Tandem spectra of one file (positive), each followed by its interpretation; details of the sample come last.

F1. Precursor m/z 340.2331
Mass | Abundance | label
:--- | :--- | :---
87.0436 | 100.0 | C4H7O2+
88.0468 | 5.6 | 
89.0592 | 5.5 | C4H9O2+
103.0748 | 3.3 | 
131.0698 | 14.3 | C6H11O3+
133.0853 | 2.5 | 
157.0854 | 7.0 | C8H13O3+
175.0960 | 50.8 | C8H15O4+
176.0994 | 5.2 | 
219.1223 | 2.2 | 
263.1484 | 7.5 | C12H23O6+ loss of C3H11NO
281.1012 | 3.0 | 
308.2060 | 25.7 | C14H30NO6+ loss of CH4O
309.2093 | 5.5 | 
340.2322 | 84.0 | C15H34NO7+ (precursor)
Result: Best ion formula, uncertain: C15H34NO7+. A better scan would help confirm this. Elutes at 3.6 min.

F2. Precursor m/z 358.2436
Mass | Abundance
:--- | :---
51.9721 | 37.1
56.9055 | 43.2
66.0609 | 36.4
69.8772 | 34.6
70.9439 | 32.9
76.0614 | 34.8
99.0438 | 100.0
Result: Ion formula C15H36NO8+; adduct and structure open. A better scan would help confirm this. Elutes at 3.6 min.

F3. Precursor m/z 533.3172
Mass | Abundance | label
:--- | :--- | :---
74.0963 | 6.9 | 
87.0439 | 10.5 | C4H7O2+
89.0592 | 62.0 | C4H9O2+
93.9449 | 4.1 | 
101.0589 | 15.5 | C5H9O2+
115.8480 | 4.0 | 
116.0706 | 4.3 | 
117.0554 | 4.2 | 
130.0862 | 4.3 | 
133.0854 | 72.9 | C6H13O3+
145.0858 | 11.2 | C7H13O3+
169.0877 | 4.0 | 
177.1124 | 9.3 | 
179.1154 | 3.9 | 
191.0484 | 4.2 | 
202.8729 | 6.1 | 
277.0955 | 6.9 | 
283.1751 | 4.5 | 
310.0531 | 3.9 | 
374.2792 | 4.0 | 
379.3865 | 4.0 | 
394.3116 | 4.0 | 
409.1710 | 9.0 | 
437.2202 | 4.0 | 
453.1986 | 100.0 | 
501.1274 | 9.3 | 
502.5529 | 4.2 | 
514.2190 | 4.4 | 
Result: Ion C23H49O13+, likely [M+H]+ of C23H48O13; structure open. Elutes at 3.6 min.
Chance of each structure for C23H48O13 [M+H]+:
OCCOCCOCCOCC(COCCOCCO)(COCCOCCO)COCCOCCO 0.38
COC(O)COCCOCCOCCOCCOCCOCCOCCOCCOCCOCCO 0.05
something else 0.57

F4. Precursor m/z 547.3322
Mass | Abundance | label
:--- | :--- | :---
58.9322 | 3.2 | 
70.9726 | 2.8 | 
79.0482 | 3.0 | 
80.9418 | 2.6 | 
87.0435 | 13.6 | C4H7O2+
89.0591 | 100.0 | C4H9O2+ (*CCOCCO)
95.9381 | 2.6 | 
107.0695 | 6.0 | C4H11O3+ (*OCCOCCO)
129.1734 | 2.8 | 
131.0696 | 6.6 | C6H11O3+
133.0853 | 87.1 | C6H13O3+ (*CCOCCOCCO)
142.0432 | 3.0 | 
168.0184 | 3.5 | 
177.1125 | 13.2 | 
348.1441 | 3.0 | 
437.2256 | 4.5 | 
445.8641 | 3.4 | 
501.1844 | 2.9 | 
Result: Likely dodecaethylene glycol, OCCOCCOCCOCCOCCOCCOCCOCCOCCOCCOCCOCCO (C24H50O13, [M+H]+). Elutes at 3.6 min.
Chance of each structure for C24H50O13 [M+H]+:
dodecaethylene glycol, OCCOCCOCCOCCOCCOCCOCCOCCOCCOCCOCCOCCO 0.83
something else 0.17

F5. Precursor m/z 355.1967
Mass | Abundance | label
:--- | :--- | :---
59.0487 | 5.3 | C3H7O+
87.0435 | 2.2 | 
89.0591 | 23.9 | C4H9O2+
107.0696 | 2.0 | 
115.0748 | 8.7 | C6H11O2+
117.0540 | 100.0 | C5H9O3+
118.0572 | 4.2 | 
133.0853 | 16.9 | C6H13O3+
161.0802 | 4.9 | C7H13O4+
177.1114 | 2.1 | 
Result: Tentatively COC(=O)COCCOCCOCCOCCOCCOCCO (C15H30O9, [M+H]+). Elutes at 3.7 min.
Chance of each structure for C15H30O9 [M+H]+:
COC(=O)COCCOCCOCCOCCOCCOCCO 0.62
something else 0.38

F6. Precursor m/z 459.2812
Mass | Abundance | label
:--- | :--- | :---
87.0436 | 7.3 | C4H7O2+
89.0592 | 100.0 | C4H9O2+
90.0625 | 2.5 | 
107.0697 | 7.9 | C4H11O3+
117.0541 | 4.4 | C5H9O3+
130.0858 | 2.4 | 
131.0698 | 3.2 | 
133.0854 | 82.7 | C6H13O3+
134.0889 | 3.0 | 
177.1117 | 11.9 | C8H17O4+
Result: Tentatively decaethylene glycol, OCCOCCOCCOCCOCCOCCOCCOCCOCCOCCO (C20H42O11, [M+H]+). Elutes at 3.7 min.
Chance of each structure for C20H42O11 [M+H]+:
decaethylene glycol, OCCOCCOCCOCCOCCOCCOCCOCCOCCOCCO 0.70
something else 0.30

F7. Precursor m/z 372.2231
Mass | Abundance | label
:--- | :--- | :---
75.0390 | 2.5 | 
87.0439 | 3.0 | 
89.0591 | 28.8 | C4H9O2+
99.0434 | 43.5 | C5H7O2+
115.0754 | 7.1 | C6H11O2+
117.0539 | 100.0 | C5H9O3+
126.0916 | 2.6 | 
133.0851 | 32.0 | C6H13O3+
147.0804 | 4.7 | C10H11O+
155.9570 | 2.3 | 
158.1178 | 5.4 | C8H16NO2+
161.0804 | 10.9 | C7H13O4+
164.0709 | 4.0 | 
177.1115 | 10.6 | C8H17O4+
179.1071 | 4.2 | 
229.0726 | 33.4 | 
237.2268 | 2.4 | 
254.7917 | 2.3 | 
259.1270 | 4.1 | 
299.2218 | 2.5 | 
313.1649 | 5.5 | 
327.1998 | 2.3 | 
336.1870 | 2.3 | 
340.1497 | 2.5 | 
354.1583 | 6.2 | 
354.1953 | 3.4 | 
354.2286 | 3.0 | 
355.1965 | 4.2 | 
Result: Best ion formula, uncertain: C15H34NO9+. Likely class: Carboxylic acids and derivatives. Elutes at 3.7 min.

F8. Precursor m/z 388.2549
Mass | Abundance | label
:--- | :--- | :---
73.0281 | 2.7 | 
73.0645 | 2.4 | 
87.0437 | 100.0 | C4H7O2+
88.0469 | 2.1 | 
89.0593 | 9.1 | C4H9O2+
95.0487 | 2.7 | 
113.0593 | 10.6 | C6H9O2+
117.0906 | 3.6 | 
131.0699 | 44.3 | C6H11O3+
133.0856 | 7.2 | C6H13O3+
157.0854 | 3.4 | 
175.0962 | 10.9 | C8H15O4+
177.1115 | 2.6 | 
201.1120 | 3.7 | 
219.1224 | 11.7 | 
307.1740 | 2.5 | 
324.2007 | 2.4 | 
Result: [M+NH4]+ of C16H34O9; a weak lead is Octaethylene glycol, OCCOCCOCCOCCOCCOCCOCCOCCO or something close to it. Likely class: Organooxygen compounds. Elutes at 3.9 min.
Chance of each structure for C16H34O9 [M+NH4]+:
Octaethylene glycol, OCCOCCOCCOCCOCCOCCOCCOCCO 0.33
something else 0.67

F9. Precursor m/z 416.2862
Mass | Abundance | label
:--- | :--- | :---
87.0436 | 14.4 | C4H7O2+
89.0592 | 27.4 | C4H9O2+
117.0541 | 100.0 | C5H9O3+
131.0701 | 7.7 | C6H11O3+
133.0854 | 28.5 | C6H13O3+
161.0802 | 10.5 | C7H13O4+
175.0960 | 3.1 | 
177.1118 | 6.4 | C8H17O4+
399.2185 | 2.8 | 
Result: Ion C18H42NO9+, likely [M+NH4]+ of C18H38O9; structure open. Elutes at 3.9 min.

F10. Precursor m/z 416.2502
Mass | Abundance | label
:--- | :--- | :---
59.0486 | 2.2 | 
87.0436 | 3.4 | 
89.0593 | 26.3 | C4H9O2+
117.0542 | 100.0 | C5H9O3+
131.0699 | 3.6 | 
133.0855 | 28.7 | C6H13O3+
161.0804 | 13.8 | C7H13O4+
177.1116 | 6.9 | C8H17O4+
Result: [M+NH4]+ of C17H34O10; a weak lead is COC(=O)COCCOCCOCCOCCOCCOCCOCCO or something close to it. Likely class: Carboxylic acids and derivatives. Elutes at 3.9 min.
Chance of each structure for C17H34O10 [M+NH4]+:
COC(=O)COCCOCCOCCOCCOCCOCCOCCO 0.38
something else 0.62

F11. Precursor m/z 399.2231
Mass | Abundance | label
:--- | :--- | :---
59.0488 | 5.4 | C3H7O+
87.0436 | 2.8 | 
89.0593 | 26.0 | C4H9O2+
107.0698 | 2.1 | 
117.0542 | 100.0 | C5H9O3+
118.0575 | 2.1 | 
133.0855 | 18.8 | C6H13O3+
161.0804 | 5.8 | C7H13O4+
177.1117 | 2.8 | 
399.2231 | 12.6 | C17H35O10+ (precursor)
Result: Tentatively COC(=O)COCCOCCOCCOCCOCCOCCOCCO (C17H34O10, [M+H]+). Elutes at 3.9 min.
Chance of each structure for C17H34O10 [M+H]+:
COC(=O)COCCOCCOCCOCCOCCOCCOCCO 0.60
O=C(O)CCOCCOCCOCCOCCOCCOCCOCCO 0.05
something else 0.35

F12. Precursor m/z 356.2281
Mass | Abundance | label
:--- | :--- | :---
73.0281 | 2.7 | 
73.0645 | 2.2 | 
87.0437 | 100.0 | C4H7O2+
88.0470 | 4.9 | 
89.0593 | 9.6 | C4H9O2+
95.0487 | 2.4 | 
99.0437 | 2.1 | 
113.0593 | 9.8 | C6H9O2+
117.0907 | 2.8 | 
131.0699 | 40.8 | C6H11O3+
132.0733 | 2.5 | 
133.0855 | 7.3 | C6H13O3+
157.0854 | 3.8 | 
175.0963 | 10.1 | C8H15O4+
177.1123 | 2.1 | 
201.1118 | 3.5 | 
219.1223 | 13.5 | 
307.1750 | 3.6 | 
324.2011 | 9.5 | C14H30NO7+ loss of CH4O
356.2250 | 17.4 | C15H34NO8+ (precursor)
Result: Ion C15H34NO8+, likely [M+NH4]+ of C15H30O8; structure open. Elutes at 4.0 min.

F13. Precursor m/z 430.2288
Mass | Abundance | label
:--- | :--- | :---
59.0487 | 3.0 | 
87.0435 | 2.3 | 
89.0591 | 2.2 | 
103.0385 | 38.1 | C4H7O3+
103.0747 | 6.1 | C5H11O2+
117.0541 | 100.0 | C5H9O3+ (*CCOCC(=O)OC)
131.0699 | 2.5 | 
133.0854 | 3.2 | 
147.0647 | 6.0 | C6H11O4+
147.1010 | 2.5 | 
161.0804 | 11.9 | C7H13O4+ (*CCOCCOCC(=O)OC)
163.0965 | 2.1 | 
Result: Likely COC(=O)COCCOCCOCCOCCOCCOCCOCC(=O)O (C17H32O11, [M+NH4]+). Likely class: Carboxylic acids and derivatives. Elutes at 4.0 min.
Chance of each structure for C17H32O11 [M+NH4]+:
COC(=O)COCCOCCOCCOCCOCCOCCOCC(=O)O 0.74
something else 0.26

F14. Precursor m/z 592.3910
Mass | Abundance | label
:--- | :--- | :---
55.0339 | 4.2 | 
57.9688 | 3.9 | 
58.0308 | 4.2 | 
80.9398 | 4.3 | 
81.9172 | 5.4 | 
87.0437 | 7.2 | C4H7O2+
89.0592 | 90.2 | C4H9O2+
103.1087 | 4.3 | 
107.0696 | 7.4 | C4H11O3+
121.1633 | 4.6 | 
133.0853 | 100.0 | C6H13O3+
165.9774 | 5.7 | 
177.1118 | 24.4 | C8H17O4+
194.8289 | 4.3 | 
224.0909 | 5.0 | C11H14NO4+
253.8097 | 6.6 | 
282.7535 | 5.2 | 
314.9733 | 4.7 | 
317.0963 | 6.6 | 
354.7197 | 5.4 | 
434.1622 | 4.6 | 
443.2381 | 4.4 | 
448.8033 | 4.3 | 
461.1170 | 5.6 | 
461.7624 | 4.9 | 
500.4187 | 5.0 | 
576.8393 | 4.6 | 
Result: Best ion formula, uncertain: C26H58NO13+. Likely class: Organooxygen compounds. Elutes at 4.0 min.
Chance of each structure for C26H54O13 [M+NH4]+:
CCOCCOCCOCCOCCOCCOCCOCCOCCOCCOCCOCCOCCO 0.17
OCCOCCOCCOCCOCCOCCCCOCCOCCOCCOCCOCCOCCO 0.05
something else 0.78

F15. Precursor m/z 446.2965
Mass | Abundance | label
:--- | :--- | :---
59.0488 | 22.9 | C3H7O+
87.0435 | 3.9 | 
89.0592 | 71.5 | C4H9O2+
103.0748 | 100.0 | C5H11O2+ (*CCOCCOC)
107.0697 | 5.6 | C4H11O3+ (*OCCOCCO)
117.0904 | 2.5 | 
131.0698 | 2.6 | 
133.0854 | 80.9 | C6H13O3+
134.0889 | 2.4 | 
147.1011 | 47.8 | C7H15O3+ (*CCOCCOCCOC)
177.1116 | 19.5 | C8H17O4+
256.0146 | 13.5 | 
429.2682 | 2.8 | 
Result: Likely nonaethylene glycol monomethyl ether, COCCOCCOCCOCCOCCOCCOCCOCCOCCO (C19H40O10, [M+NH4]+). Elutes at 4.0 min.
Chance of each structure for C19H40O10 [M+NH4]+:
nonaethylene glycol monomethyl ether, COCCOCCOCCOCCOCCOCCOCCOCCOCCO 0.74
something else 0.26

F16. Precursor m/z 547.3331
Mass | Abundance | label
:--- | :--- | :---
66.0355 | 8.9 | 
84.9034 | 5.7 | 
87.0433 | 6.9 | C4H7O2+
89.0593 | 100.0 | C4H9O2+ (*CCOCCO)
101.0588 | 7.8 | C5H9O2+
127.1211 | 6.7 | 
128.0556 | 6.1 | 
130.0856 | 9.9 | 
133.0852 | 80.8 | C6H13O3+ (*CCOCCOCCO)
177.1113 | 9.3 | C8H17O4+ (*CCOCCOCCOCCO)
207.2597 | 6.5 | 
Result: Likely dodecaethylene glycol, OCCOCCOCCOCCOCCOCCOCCOCCOCCOCCOCCOCCO (C24H50O13, [M+H]+). Elutes at 4.0 min.
Chance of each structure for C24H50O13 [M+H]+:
dodecaethylene glycol, OCCOCCOCCOCCOCCOCCOCCOCCOCCOCCOCCOCCO 0.82
something else 0.18

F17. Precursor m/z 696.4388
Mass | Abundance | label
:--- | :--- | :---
73.0280 | 2.7 | 
87.0436 | 33.4 | C4H7O2+
89.0592 | 96.0 | C4H9O2+ (*CCOCCO)
103.0384 | 7.8 | C4H7O3+
107.0700 | 7.9 | C4H11O3+ (*OCCOCCO)
113.0591 | 9.2 | C6H9O2+
117.0901 | 3.1 | 
130.0846 | 2.0 | 
131.0699 | 10.8 | C6H11O3+
133.0854 | 100.0 | C6H13O3+ (*CCOCCOCCO)
151.0954 | 2.1 | 
159.0646 | 7.2 | C7H11O4+
175.0948 | 5.0 | C8H15O4+
177.1115 | 18.5 | C8H17O4+ (*CCOCCOCCOCCO)
214.2154 | 2.1 | 
442.8185 | 2.2 | 
688.9452 | 2.6 | 
Result: Likely HO-PEG15-OH, OCCOCCOCCOCCOCCOCCOCCOCCOCCOCCOCCOCCOCCOCCOCCO (C30H62O16, [M+NH4]+). Likely class: Organooxygen compounds. Elutes at 4.1 min.
Chance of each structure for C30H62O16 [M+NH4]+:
HO-PEG15-OH, OCCOCCOCCOCCOCCOCCOCCOCCOCCOCCOCCOCCOCCOCCOCCO 0.87
something else 0.13

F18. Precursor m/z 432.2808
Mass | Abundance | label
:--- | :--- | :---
73.0281 | 3.2 | 
73.0644 | 2.1 | 
87.0436 | 100.0 | C4H7O2+
88.0469 | 3.8 | 
89.0592 | 16.5 | C4H9O2+
95.0487 | 3.6 | 
113.0592 | 15.5 | C6H9O2+
117.0906 | 3.6 | 
131.0699 | 28.6 | C6H11O3+
133.0855 | 18.5 | C6H13O3+
157.0855 | 6.5 | C8H13O3+
175.0961 | 12.5 | C8H15O4+
177.1116 | 3.7 | 
201.1117 | 2.6 | 
219.1223 | 3.4 | 
368.2275 | 2.2 | 
Result: Tentatively Nonaethylene glycol, OCCOCCOCCOCCOCCOCCOCCOCCOCCO (C18H38O10, [M+NH4]+). Elutes at 4.1 min.
Chance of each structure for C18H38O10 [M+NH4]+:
Nonaethylene glycol, OCCOCCOCCOCCOCCOCCOCCOCCOCCO 0.63
something else 0.37

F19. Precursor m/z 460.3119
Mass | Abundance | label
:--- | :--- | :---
59.0493 | 2.3 | 
87.0435 | 10.2 | C4H7O2+
89.0592 | 26.0 | C4H9O2+
117.0541 | 100.0 | C5H9O3+
131.0699 | 2.4 | 
133.0853 | 31.9 | C6H13O3+
161.0801 | 14.7 | C7H13O4+
177.1120 | 6.5 | C8H17O4+
Result: Ion C20H46NO10+, likely [M+NH4]+ of C20H42O10; structure open. Likely class: Organooxygen compounds. Elutes at 4.1 min.

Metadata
Source given for the study: environmental samples
MS platform: LTQ Orbitrap Elite
Run details: extract: PPL solid-phase extraction; setting: river water (Tijuana River); latitude and longitude as deposited: 32.55 N, 117.08 W; material: seawater or river water; site: Tijuana River; method: LC-MS/MS positive mode, LTQ Orbitrap Elite
Study: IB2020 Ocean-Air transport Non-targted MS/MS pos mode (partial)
